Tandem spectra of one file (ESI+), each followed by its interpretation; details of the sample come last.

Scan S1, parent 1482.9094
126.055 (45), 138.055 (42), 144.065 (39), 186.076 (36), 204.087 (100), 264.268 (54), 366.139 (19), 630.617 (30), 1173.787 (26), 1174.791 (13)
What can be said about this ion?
C73H132N3O27+; most likely C73H131N3O27 as [M+H]+. No structure assigned. Retention 201 s.
Peak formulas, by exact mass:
  366.139 C14H24NO10+
  204.087 C8H14NO5+
  186.076 C8H12NO4+
  144.065 C6H10NO3+
  138.055 C7H8NO2+
  126.055 C6H8NO2+

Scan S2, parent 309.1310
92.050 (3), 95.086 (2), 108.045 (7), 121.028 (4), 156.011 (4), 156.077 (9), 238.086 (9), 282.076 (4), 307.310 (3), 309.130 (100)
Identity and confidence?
Best ion formula, uncertain: C14H22NaO6+. This spectrum alone may not be enough to confirm it. Retention 212 s.

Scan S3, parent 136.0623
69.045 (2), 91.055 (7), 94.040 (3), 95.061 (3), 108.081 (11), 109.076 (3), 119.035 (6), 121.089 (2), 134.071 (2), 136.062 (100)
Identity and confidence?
Best ion formula, uncertain: C5H6N5+. This scan alone may not settle the call. Retention 211 s.

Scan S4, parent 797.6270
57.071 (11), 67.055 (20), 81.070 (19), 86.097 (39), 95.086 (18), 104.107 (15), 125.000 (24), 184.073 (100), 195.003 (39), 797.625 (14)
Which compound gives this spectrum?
Small ions: 104.107 C5H14NO+, 95.086 C7H11+, 86.097 C5H12N+, 81.070 C6H9+, 67.055 C5H7+, 57.071 C4H9+. Retention 206 s.

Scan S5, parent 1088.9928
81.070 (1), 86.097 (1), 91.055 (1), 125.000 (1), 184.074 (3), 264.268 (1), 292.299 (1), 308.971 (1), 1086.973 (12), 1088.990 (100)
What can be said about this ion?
Small ions: 91.055 C7H7+, 86.097 C5H12N+, 81.070 C6H9+. Retention 221 s.

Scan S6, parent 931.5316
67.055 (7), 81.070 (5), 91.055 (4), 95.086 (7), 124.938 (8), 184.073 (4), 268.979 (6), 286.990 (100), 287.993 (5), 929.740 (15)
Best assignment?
Small ions: 95.086 C7H11+, 81.070 C6H9+, 67.055 C5H7+. Retention 212 s.

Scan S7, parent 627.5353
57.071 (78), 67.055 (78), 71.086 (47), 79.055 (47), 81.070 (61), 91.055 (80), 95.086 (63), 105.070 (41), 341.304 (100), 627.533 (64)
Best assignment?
Best ion formula, uncertain: C41H71O4+. Retention 202 s.
Peak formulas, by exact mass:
  627.533 precursor
  105.070 C8H9+
  95.086 C7H11+
  91.055 C7H7+
  81.070 C6H9+
  79.055 C6H7+
  71.086 C5H11+
  67.055 C5H7+
  57.071 C4H9+

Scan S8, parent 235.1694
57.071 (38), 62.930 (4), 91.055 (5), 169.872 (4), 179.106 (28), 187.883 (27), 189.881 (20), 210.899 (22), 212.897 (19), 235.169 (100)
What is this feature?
C15H23O2+; most likely C15H22O2 as [M+H]+. No structure assigned. Retention 215 s.

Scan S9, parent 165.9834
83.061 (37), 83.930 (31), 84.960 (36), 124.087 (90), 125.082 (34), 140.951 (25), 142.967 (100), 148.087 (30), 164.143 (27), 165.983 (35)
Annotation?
Likely chromium adduct ion: CrC4H6N2O2+. Retention 205 s.

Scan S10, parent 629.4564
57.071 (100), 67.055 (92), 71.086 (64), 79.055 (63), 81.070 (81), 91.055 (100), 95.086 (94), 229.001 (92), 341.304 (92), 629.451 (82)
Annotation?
Small ions: 95.086 C7H11+, 91.055 C7H7+, 81.070 C6H9+, 79.055 C6H7+, 71.086 C5H11+, 67.055 C5H7+. Possible markers: 91.055 (benzyl or tropylium). Retention 211 s.

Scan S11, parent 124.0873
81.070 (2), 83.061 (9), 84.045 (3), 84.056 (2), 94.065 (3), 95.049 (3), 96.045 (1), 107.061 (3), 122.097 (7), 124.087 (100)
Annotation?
Composition C6H10N3+; not identified further. Retention 203 s.

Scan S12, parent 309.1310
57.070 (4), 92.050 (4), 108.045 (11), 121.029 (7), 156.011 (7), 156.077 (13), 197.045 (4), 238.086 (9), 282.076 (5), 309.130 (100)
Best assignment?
Best ion formula, uncertain: C14H22NaO6+. This spectrum alone may not be enough to confirm it. Retention 202 s.

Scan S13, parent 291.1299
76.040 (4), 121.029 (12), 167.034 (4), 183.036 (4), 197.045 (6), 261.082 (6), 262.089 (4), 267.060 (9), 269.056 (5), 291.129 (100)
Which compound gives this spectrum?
Likely calcium adduct ion: CaC10H25N3O2S+. Retention 203 s.

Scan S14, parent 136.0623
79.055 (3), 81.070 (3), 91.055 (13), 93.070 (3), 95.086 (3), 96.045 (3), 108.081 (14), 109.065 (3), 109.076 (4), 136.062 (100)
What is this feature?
Composition C5H6N5+; not identified further. This scan alone may not settle the call. Retention 200 s.

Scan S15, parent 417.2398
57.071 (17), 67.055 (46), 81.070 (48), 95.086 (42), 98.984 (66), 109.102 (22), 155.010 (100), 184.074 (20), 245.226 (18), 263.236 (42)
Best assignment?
Best ion formula, uncertain: C21H38O6P+. Retention 200 s.
Structure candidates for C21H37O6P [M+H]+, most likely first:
  CPA(18:2(9Z,12Z)/0:0), CCCCCC=CCC=CCCCCCCCC(=O)OCC1COP(=O)(O)O1, p=43%
  none of these, p=57%
Peak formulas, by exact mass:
  155.010 C3H8O5P+
  109.102 C8H13+
  98.984 H4O4P+
  95.086 C7H11+
  81.070 C6H9+
  67.055 C5H7+
  57.071 C4H9+

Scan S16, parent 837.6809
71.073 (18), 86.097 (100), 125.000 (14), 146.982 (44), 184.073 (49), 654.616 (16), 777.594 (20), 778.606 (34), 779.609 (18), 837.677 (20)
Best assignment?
A weak lead: SM 42:1;O2, C47H95N2O6P, [M+Na]+. Another ion of the same compound would help confirm this. Retention 208 s.
Peak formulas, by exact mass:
  837.677 precursor
  654.616 C42H81NNaO2+
  146.982 C2H5NaO4P+
  86.097 C5H12N+

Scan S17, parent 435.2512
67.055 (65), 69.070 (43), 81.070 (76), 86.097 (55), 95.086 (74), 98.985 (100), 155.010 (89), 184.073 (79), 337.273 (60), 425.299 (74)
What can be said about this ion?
Small ions: 95.086 C7H11+, 86.097 C5H12N+, 81.070 C6H9+, 69.070 C5H9+, 67.055 C5H7+. Retention 208 s.

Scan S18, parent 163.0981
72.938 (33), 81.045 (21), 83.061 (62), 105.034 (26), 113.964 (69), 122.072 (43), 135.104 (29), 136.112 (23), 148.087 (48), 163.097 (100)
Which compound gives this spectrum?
Best ion formula, uncertain: C8H11N4+. Retention 214 s.

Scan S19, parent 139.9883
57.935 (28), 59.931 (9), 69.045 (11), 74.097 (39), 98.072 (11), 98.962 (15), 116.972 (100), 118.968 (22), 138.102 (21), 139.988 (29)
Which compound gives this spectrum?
Likely inorganic or metal-containing ion. Retention 211 s.

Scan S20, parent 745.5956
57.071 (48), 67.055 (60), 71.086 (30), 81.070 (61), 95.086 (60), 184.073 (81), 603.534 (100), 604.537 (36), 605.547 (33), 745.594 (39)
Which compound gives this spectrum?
Small ions: 95.086 C7H11+, 81.070 C6H9+, 71.086 C5H11+, 67.055 C5H7+. Retention 218 s.

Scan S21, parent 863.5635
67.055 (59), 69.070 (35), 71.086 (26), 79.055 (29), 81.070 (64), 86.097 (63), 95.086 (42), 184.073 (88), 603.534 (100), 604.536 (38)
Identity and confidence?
Small ions: 95.086 C7H11+, 86.097 C5H12N+, 81.070 C6H9+, 79.055 C6H7+, 71.086 C5H11+, 69.070 C5H9+, 67.055 C5H7+. Retention 208 s.

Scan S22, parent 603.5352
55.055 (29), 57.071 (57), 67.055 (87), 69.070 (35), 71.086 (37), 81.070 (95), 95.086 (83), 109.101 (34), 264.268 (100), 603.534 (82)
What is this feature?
Composition C39H71O4+; not identified further. Class: Glycerolipids. Retention 212 s.
Peak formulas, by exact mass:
  603.534 precursor
  109.101 C8H13+
  95.086 C7H11+
  81.070 C6H9+
  71.086 C5H11+
  69.070 C5H9+
  67.055 C5H7+
  57.071 C4H9+
  55.055 C4H7+

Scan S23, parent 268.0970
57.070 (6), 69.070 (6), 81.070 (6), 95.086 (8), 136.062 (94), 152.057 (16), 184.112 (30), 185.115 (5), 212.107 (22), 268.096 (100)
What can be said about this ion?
Best ion formula, uncertain: C16H14NO3+. Possibly formed in the source. Retention 208 s.

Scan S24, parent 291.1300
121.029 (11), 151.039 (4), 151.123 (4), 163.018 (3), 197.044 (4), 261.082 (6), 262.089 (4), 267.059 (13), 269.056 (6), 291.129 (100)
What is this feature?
Likely calcium adduct ion: CaC10H25N3O2S+. Retention 215 s.

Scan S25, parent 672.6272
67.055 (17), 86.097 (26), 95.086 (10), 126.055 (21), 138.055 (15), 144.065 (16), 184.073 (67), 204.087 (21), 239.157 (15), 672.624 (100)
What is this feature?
Small ions: 144.065 C6H10NO3+, 126.055 C6H8NO2+, 95.086 C7H11+, 86.097 C5H12N+, 67.055 C5H7+. Retention 204 s.

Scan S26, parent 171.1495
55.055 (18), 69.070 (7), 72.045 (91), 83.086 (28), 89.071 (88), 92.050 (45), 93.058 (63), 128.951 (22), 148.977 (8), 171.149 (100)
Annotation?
C9H19N2O+; most likely C9H18N2O as [M+H]+. No structure assigned. Retention 198 s.
Structure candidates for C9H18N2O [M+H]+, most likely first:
  3-Cyclohexyl-1,1-dimethylurea, CN(C)C(=O)NC1CCCCC1, p=31%
  none of these, p=69%
Peak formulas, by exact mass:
  171.149 precursor
  93.058 C6H7N+•
  92.050 C6H6N+
  89.071 C3H9N2O+
  83.086 C6H11+
  72.045 C3H6NO+
  69.070 C5H9+
  55.055 C4H7+

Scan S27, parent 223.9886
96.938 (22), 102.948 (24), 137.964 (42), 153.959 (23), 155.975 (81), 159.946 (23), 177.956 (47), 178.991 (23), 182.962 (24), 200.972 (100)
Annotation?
Likely inorganic or metal-containing ion. Retention 215 s.

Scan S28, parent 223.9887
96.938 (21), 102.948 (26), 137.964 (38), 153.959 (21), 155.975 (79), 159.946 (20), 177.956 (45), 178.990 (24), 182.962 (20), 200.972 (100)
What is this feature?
Likely inorganic or metal-containing ion. Retention 205 s.

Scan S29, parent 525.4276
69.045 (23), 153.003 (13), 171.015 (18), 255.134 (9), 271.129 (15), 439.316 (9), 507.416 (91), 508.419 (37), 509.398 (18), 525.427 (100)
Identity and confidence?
Small ions: 69.045 C3H5N2+. Retention 204 s.

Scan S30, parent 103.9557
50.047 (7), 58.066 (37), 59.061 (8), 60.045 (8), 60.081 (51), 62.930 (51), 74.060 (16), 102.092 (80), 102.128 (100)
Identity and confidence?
No annotation. Retention 220 s.

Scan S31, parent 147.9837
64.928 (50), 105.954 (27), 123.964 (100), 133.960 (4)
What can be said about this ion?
Likely inorganic or metal-containing ion. Retention 204 s.

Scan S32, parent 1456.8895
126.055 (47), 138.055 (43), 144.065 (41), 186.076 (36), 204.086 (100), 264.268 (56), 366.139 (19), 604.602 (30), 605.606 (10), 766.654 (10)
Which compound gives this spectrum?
Tentatively CCCCCCCCCCCCCC=CC(O)C(COC1OC(CO)C(OC2OC(CO)C(OC3OC(CO)C(O)C(O)C3NC(C)=O)C(OC3(C(=O)O)CC(O)C(NC(=O)CO)C(C(O)C(O)CO)O3)C2O)C(O)C1O)NC(=O)CCCCCCCCCCCCCCCCCCCCC or a related isomer (C71H129N3O27, [M+H]+). Class: Sphingolipids. Retention 198 s.
Structure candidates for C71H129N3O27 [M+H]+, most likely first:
  CCCCCCCCCCCCCC=CC(O)C(COC1OC(CO)C(OC2OC(CO)C(OC3OC(CO)C(O)C(O)C3NC(C)=O)C(OC3(C(=O)O)CC(O)C(NC(=O)CO)C(C(O)C(O)CO)O3)C2O)C(O)C1O)NC(=O)CCCCCCCCCCCCCCCCCCCCC, p=44%
  none of these, p=56%
Peak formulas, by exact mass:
  204.086 C8H14NO5+
  186.076 C8H12NO4+
  144.065 C6H10NO3+
  138.055 C7H8NO2+
  126.055 C6H8NO2+

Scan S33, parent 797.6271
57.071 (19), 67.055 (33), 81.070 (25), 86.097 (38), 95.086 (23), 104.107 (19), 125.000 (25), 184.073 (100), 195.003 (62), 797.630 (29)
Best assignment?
Small ions: 104.107 C5H14NO+, 95.086 C7H11+, 86.097 C5H12N+, 81.070 C6H9+, 67.055 C5H7+, 57.071 C4H9+. Possible markers: 104.107 (choline). Retention 217 s.

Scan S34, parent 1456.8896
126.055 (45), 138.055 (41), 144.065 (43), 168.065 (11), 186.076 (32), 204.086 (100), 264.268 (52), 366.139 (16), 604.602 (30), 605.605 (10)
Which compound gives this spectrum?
Tentatively CCCCCCCCCCCCCC=CC(O)C(COC1OC(CO)C(OC2OC(CO)C(OC3OC(CO)C(O)C(O)C3NC(C)=O)C(OC3(C(=O)O)CC(O)C(NC(=O)CO)C(C(O)C(O)CO)O3)C2O)C(O)C1O)NC(=O)CCCCCCCCCCCCCCCCCCCCC or a related isomer (C71H129N3O27, [M+H]+). Class: Sphingolipids. Retention 215 s.
Structure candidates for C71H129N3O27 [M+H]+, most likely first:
  CCCCCCCCCCCCCC=CC(O)C(COC1OC(CO)C(OC2OC(CO)C(OC3OC(CO)C(O)C(O)C3NC(C)=O)C(OC3(C(=O)O)CC(O)C(NC(=O)CO)C(C(O)C(O)CO)O3)C2O)C(O)C1O)NC(=O)CCCCCCCCCCCCCCCCCCCCC, p=44%
  none of these, p=56%
Peak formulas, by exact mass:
  204.086 C8H14NO5+
  186.076 C8H12NO4+
  168.065 C8H10NO3+
  144.065 C6H10NO3+
  138.055 C7H8NO2+
  126.055 C6H8NO2+

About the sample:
Acquired on: Q Exactive Plus
Preparation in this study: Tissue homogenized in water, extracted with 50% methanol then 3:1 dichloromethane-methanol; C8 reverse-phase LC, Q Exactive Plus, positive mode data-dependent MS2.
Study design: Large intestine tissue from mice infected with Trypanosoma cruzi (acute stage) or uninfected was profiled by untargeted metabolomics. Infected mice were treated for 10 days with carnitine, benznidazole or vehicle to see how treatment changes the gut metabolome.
Run type: standard
Method: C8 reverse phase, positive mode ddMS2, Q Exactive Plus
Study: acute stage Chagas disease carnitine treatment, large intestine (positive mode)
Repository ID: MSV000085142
